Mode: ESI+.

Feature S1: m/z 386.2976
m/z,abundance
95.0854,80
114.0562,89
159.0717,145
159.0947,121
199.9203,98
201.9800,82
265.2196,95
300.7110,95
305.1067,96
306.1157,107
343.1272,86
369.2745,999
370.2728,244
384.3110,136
Best ion formula, uncertain: C20H40N3O4+. This scan alone may not settle the call. RT 340 s.
Peaks: 370.2728 C19H36N3O4+ (CH4 lost) | 369.2745 C20H37N2O4+ (NH3 lost) | 114.0562 C5H8NO2+ | 95.0854 C7H11+

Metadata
Organism: Homo sapiens
Acquired on: maXis
Preparation in this study: Skin swabs extracted in 50% ethanol, analysed by LC-MS/MS on a Bruker maXis qTOF.
Time: day 9
Material: facial skin swab
Dataset: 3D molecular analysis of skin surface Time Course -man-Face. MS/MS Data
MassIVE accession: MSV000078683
